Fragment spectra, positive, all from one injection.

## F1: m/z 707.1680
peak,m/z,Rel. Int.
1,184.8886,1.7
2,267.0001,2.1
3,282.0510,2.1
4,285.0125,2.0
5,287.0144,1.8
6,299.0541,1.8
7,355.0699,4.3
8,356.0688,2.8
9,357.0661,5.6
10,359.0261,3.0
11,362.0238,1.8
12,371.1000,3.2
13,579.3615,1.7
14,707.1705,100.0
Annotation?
Likely siloxane background ion. This scan alone may not settle the call. (p = 0.93). Retention time: 9.3 min.

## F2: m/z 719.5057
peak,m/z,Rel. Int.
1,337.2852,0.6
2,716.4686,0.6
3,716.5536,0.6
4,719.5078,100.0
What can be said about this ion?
Ion formula C40H72NaO9+; adduct and structure open. Another ion of the same compound would help confirm this. Retention time: 9.5 min.

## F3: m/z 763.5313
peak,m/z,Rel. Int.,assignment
1,206.8975,0.6,
2,216.9232,0.6,
3,227.2020,1.6,C14H27O2+
4,228.2091,0.9,
5,309.2559,0.8,
6,356.2708,0.6,
7,370.1811,0.8,
8,414.3043,1.0,
9,587.5465,0.8,
10,704.6185,0.8,
11,763.5328,100.0,C42H76NaO10+ precursor
Best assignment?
[M+Na]+ of C42H76O10; a weak lead is CCCCCCCCCCCC(=O)OCCOCCOCCOCCOCCOCCOCCOCCOc1ccc(CCCCCCCC)cc1 or something close to it. Another ion of the same compound would help confirm this. (p = 0.60). Retention time: 9.5 min.

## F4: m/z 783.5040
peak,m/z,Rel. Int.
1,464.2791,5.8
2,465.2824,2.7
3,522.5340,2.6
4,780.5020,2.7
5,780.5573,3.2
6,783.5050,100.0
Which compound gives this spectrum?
Tentative composition C44H72NaO10+. (p = 0.72). Retention time: 9.2 min.

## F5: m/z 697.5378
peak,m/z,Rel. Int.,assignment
1,158.0825,10.2,
2,161.1331,4.5,C12H17+
3,201.1645,6.7,
4,315.2317,5.3,
5,321.2438,8.6,
6,323.2508,7.2,
7,339.2583,6.1,C20H35O4+
8,340.2719,4.5,
9,386.1796,5.6,
10,397.2727,6.4,C24H38NaO3+
11,414.2977,26.8,
12,415.2992,5.6,
13,695.5268,22.2,
14,697.5383,100.0,C42H74NaO6+ precursor
What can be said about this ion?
Likely formula C42H74O6 ([M+Na]+, ion C42H74NaO6+). Class: Steroids and steroid derivatives. This scan alone may not settle the call. (p = 0.75). Retention time: 9.6 min.
Candidates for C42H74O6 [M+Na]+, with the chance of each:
  CCCCCCC(O)CCCCCCCCCCC(=O)OC1CCC2(C)C(CCC3C2CC(O)C2(C)C(C(C)CCC(=O)O)CCC32)C1 (in silico): 10%
  CCCCCCC(O)CCCCCCCCCCC(=O)OC1CCC2(C)C(C1)CC(O)C1C2CCC2(C)C(C(C)CCC(=O)O)CCC12 (in silico): 3%
  something else: 87%

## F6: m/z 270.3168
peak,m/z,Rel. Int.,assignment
1,186.2219,38.3,C12H28N+ loss of C6H12
2,254.2469,4.8,
3,270.3170,100.0,C18H40N+ precursor
Identity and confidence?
Ion formula C18H40N+; adduct and structure open. Class: Organonitrogen compounds. (p = 1.00). Retention time: 10.1 min.

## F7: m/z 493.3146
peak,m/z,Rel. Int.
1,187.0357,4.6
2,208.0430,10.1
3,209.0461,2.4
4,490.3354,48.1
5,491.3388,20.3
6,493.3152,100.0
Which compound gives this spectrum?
Ion formula C26H46NaO7+; adduct and structure open. Another ion of the same compound would help confirm this. Retention time: 9.5 min.

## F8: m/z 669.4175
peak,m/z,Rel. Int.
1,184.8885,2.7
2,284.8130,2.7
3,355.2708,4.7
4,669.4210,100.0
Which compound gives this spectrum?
Ion formula C34H62NaO11+; adduct and structure open. Another ion of the same compound would help confirm this. Retention time: 9.2 min.

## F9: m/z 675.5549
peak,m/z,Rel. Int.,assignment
1,135.1173,5.5,C10H15+
2,149.1340,7.7,C11H17+
3,163.1479,7.7,C12H19+
4,215.1814,7.9,C16H23+
5,221.1531,5.3,C14H21O2+
6,247.1708,10.1,C16H23O2+
7,265.2549,8.3,C18H33O+
8,275.1999,5.1,C18H27O2+
9,283.2646,8.6,C18H35O2+
10,321.2548,5.7,
11,339.2720,11.0,C24H35O+
12,340.2772,5.7,
13,357.2803,100.0,C24H37O2+
14,358.2845,29.2,
What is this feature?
Likely formula C42H74O6 ([M+H]+, ion C42H75O6+). Class: Steroids and steroid derivatives. (p = 0.87). Retention time: 9.6 min.
Candidates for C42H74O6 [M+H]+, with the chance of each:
  CCCCCCC(O)CCCCCCCCCCC(=O)OC1CCC2(C)C(CCC3C2CC(O)C2(C)C(C(C)CCC(=O)O)CCC32)C1 (in silico): 8%
  CCCCCCC(O)CCCCCCCCCCC(=O)OC1CCC2(C)C(C1)CC(O)C1C2CCC2(C)C(C(C)CCC(=O)O)CCC12 (in silico): 6%
  something else: 86%

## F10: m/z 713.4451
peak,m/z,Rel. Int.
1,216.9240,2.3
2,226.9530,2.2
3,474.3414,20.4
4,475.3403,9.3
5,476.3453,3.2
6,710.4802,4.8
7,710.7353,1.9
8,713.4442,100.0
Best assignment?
Ion formula C36H66NaO12+; adduct and structure open. Another ion of the same compound would help confirm this. Retention time: 11.2 min.

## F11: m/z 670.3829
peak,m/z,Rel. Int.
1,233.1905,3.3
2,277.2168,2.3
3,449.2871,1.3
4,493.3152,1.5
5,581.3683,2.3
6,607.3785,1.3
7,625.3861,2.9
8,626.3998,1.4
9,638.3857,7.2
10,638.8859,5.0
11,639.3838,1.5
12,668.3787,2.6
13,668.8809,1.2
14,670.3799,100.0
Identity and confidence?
Losses from the precursor: CO2 to 626.3998. Retention time: 8.9 min.

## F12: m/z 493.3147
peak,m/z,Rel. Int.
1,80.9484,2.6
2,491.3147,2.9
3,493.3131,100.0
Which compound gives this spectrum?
Ion formula C26H46NaO7+; adduct and structure open. Another ion of the same compound would help confirm this. Retention time: 9.1 min.

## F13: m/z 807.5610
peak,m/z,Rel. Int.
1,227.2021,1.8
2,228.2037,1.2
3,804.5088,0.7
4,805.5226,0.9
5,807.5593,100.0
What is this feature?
Ion formula C44H80NaO11+; adduct and structure open. Another ion of the same compound would help confirm this. Retention time: 9.4 min.

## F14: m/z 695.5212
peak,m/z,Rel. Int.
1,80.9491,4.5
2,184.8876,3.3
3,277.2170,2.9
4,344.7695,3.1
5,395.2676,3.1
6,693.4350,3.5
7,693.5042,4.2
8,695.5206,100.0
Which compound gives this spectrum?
Tentative composition C42H72NaO6+. This scan alone may not settle the call. Retention time: 9.3 min.

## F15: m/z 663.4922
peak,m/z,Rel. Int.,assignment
1,80.9490,4.6,
2,184.8911,2.5,
3,216.9273,3.0,
4,284.8127,3.4,
5,334.2398,3.7,
6,421.2709,15.7,C21H38N2NaO5+
7,422.2679,3.6,
8,519.4357,2.2,
9,558.4517,2.4,
10,576.4603,11.4,C33H63NNaO5+ loss of C3H5NO2
11,577.4662,3.9,
12,625.4109,4.0,
13,645.4868,4.9,C36H66N2NaO6+ loss of H2O
14,663.4919,100.0,C36H68N2NaO7+ precursor
What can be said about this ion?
[M+Na]+ of C36H68N2O7; a weak lead is Topostin D (D640), CCCCCCCCCCCCCC(CC(=O)NCC(=O)NC(CO)C(=O)O)OC(=O)CCCCCCCCCCCC(C)C or something close to it. Class: Carboxylic acids and derivatives. (p = 0.52). Retention time: 9.8 min.
Candidates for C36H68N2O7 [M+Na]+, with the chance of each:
  CC(C)CCCCCCCCCCCC(=O)OC(CCCCCCCCCCC(C)C)CC(=O)NCC(=O)NC(CO)C(=O)O: 30%
  Topostin D (D640), CCCCCCCCCCCCCC(CC(=O)NCC(=O)NC(CO)C(=O)O)OC(=O)CCCCCCCCCCCC(C)C: 11%
  NAGlySer 15:0/16:0, CCCCCCCCCCCCCCC(=O)OC(CCCCCCCC)CCCCCCC(=O)NCC(=O)NC(CO)C(=O)O: 4%
  CC(C)CCCCCCCCCCCC(CC(=O)NCC(=O)NC(CO)C(=O)O)OC(=O)CCCCCCCCCCC(C)C (in silico): 3%
  something else: 52%

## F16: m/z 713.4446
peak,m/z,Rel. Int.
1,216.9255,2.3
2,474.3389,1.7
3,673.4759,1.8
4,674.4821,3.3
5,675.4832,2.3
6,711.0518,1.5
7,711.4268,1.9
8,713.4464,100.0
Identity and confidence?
Tentative composition C36H66NaO12+. Another ion of the same compound would help confirm this. Retention time: 10.5 min.

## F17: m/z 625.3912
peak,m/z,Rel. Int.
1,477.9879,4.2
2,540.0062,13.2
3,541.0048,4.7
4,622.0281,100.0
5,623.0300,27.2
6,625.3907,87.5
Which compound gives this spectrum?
Ion formula C32H58NaO10+; adduct and structure open. Another ion of the same compound would help confirm this. Much of the strong signal is not assigned to this ion. Retention time: 11.0 min.

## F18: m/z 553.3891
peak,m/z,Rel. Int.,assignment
1,263.1992,10.2,C15H28NaO2+
2,313.1817,100.0,C15H30NaO3S+
3,314.1846,17.3,
4,315.1796,5.3,
5,550.6266,31.3,
6,551.6356,13.7,
7,553.3894,65.7,C30H58NaO5S+ precursor
Best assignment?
Tentative composition C30H58NaO5S+. (p = 0.71). Retention time: 9.8 min.
Candidates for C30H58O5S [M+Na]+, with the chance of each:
  Didodecyl 3,3'-sulphinylbispropionate, CCCCCCCCCCCCOC(=O)CC[S+]([O-])CCC(=O)OCCCCCCCCCCCC: 37%
  something else: 63%

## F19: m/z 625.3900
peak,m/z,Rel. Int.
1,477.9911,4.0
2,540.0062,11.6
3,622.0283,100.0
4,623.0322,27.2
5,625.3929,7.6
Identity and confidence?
Tentative composition C32H58NaO10+. Another ion of the same compound would help confirm this. Much of the strong signal is not assigned to this ion. Retention time: 9.2 min.

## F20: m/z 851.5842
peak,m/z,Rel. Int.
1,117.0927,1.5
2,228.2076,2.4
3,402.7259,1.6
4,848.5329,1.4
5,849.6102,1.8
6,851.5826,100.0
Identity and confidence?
Ion formula C46H84NaO12+; adduct and structure open. Another ion of the same compound would help confirm this. Retention time: 9.4 min.

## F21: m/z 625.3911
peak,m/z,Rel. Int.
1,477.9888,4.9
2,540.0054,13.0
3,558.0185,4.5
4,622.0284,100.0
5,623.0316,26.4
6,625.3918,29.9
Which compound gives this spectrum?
Tentative composition C32H58NaO10+. Another ion of the same compound would help confirm this. Much of the strong signal is not assigned to this ion. Retention time: 10.2 min.

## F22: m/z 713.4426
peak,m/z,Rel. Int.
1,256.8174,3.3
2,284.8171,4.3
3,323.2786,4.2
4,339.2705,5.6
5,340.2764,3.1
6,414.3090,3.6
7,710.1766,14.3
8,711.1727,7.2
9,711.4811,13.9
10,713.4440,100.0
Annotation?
Tentative composition C36H66NaO12+. Another ion of the same compound would help confirm this. Retention time: 9.4 min.

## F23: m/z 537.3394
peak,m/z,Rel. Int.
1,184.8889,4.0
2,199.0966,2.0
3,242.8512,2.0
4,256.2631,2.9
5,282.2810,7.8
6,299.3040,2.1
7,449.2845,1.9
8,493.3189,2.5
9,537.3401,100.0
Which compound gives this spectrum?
Tentative composition C28H50NaO8+. Another ion of the same compound would help confirm this. Retention time: 9.1 min.

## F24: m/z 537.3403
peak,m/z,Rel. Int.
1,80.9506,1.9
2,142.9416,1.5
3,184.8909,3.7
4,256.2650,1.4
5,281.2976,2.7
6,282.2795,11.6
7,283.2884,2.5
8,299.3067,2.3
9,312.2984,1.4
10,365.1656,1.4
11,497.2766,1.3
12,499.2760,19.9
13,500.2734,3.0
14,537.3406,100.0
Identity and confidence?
Tentative composition C28H50NaO8+. Another ion of the same compound would help confirm this. Retention time: 9.5 min.

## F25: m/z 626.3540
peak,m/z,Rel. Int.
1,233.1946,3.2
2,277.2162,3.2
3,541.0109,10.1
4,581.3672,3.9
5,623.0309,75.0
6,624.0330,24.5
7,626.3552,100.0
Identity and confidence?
Tentative composition C32H52NO11+. This scan alone may not settle the call. Retention time: 9.0 min.

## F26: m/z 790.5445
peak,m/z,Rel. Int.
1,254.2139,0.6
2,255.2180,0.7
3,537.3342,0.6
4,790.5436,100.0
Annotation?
Tentative composition C45H77NO8P+. This scan alone may not settle the call. Retention time: 9.1 min.

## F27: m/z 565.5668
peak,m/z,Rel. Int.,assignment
1,281.2970,22.7,C18H37N2+
2,282.2798,93.7,C18H36NO+
3,283.2831,18.8,
4,284.2878,4.3,
5,299.3065,21.9,C18H39N2O+
6,309.3302,18.8,C20H41N2+
7,310.3122,100.0,C20H40NO+
8,311.3136,20.2,
9,327.3380,24.1,C20H43N2O+
10,328.3425,5.0,
11,565.5661,8.6,C36H73N2O2+ precursor
What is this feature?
Likely N-[2-(hexadecanoylamino)ethyl]octadecanamide, CCCCCCCCCCCCCCCCCC(=O)NCCNC(=O)CCCCCCCCCCCCCCC or a close isomer (C36H72N2O2, [M+H]+). Class: Fatty Acyls. (p = 0.73). Retention time: 9.4 min.
Candidates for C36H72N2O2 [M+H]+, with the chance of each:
  N-[2-(hexadecanoylamino)ethyl]octadecanamide, CCCCCCCCCCCCCCCCCC(=O)NCCNC(=O)CCCCCCCCCCCCCCC: 73%
  something else: 27%

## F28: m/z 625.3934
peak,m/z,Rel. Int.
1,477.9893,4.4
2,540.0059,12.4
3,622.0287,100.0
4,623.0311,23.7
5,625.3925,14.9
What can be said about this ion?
Tentative composition C32H58NaO10+. Another ion of the same compound would help confirm this. Much of the strong signal is not assigned to this ion. Retention time: 9.7 min.

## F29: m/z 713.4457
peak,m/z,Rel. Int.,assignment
1,145.1035,2.4,C11H13+
2,149.1322,2.8,
3,216.9230,2.9,
4,245.1597,4.0,
5,309.2582,10.9,
6,310.2627,3.1,
7,337.2526,4.5,
8,355.2631,11.3,
9,412.2784,2.5,
10,430.2940,4.9,
11,431.3070,2.6,C23H43O7+
12,710.5236,3.9,
13,711.5196,2.8,
14,713.4429,100.0,C36H66NaO12+ precursor
What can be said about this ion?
Likely formula C36H66O12 ([M+Na]+, ion C36H66NaO12+). Another ion of the same compound would help confirm this. (p = 0.77). Retention time: 9.9 min.

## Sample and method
Species: Homo sapiens
Mass spectrometer: maXis
Preparation in this study: Feces extracted in 50% MeOH with sulfamethazine, diluted 10x, C18 reversed-phase UHPLC on a Bruker maXis Impact QTOF.
Sample metadata: treatment: with buffer; extract: 50% methanol; material: feces; clinical group: HIV infection with opioid and methamphetamine addiction; method: C18 RP-UHPLC, Bruker maXis Impact
Project: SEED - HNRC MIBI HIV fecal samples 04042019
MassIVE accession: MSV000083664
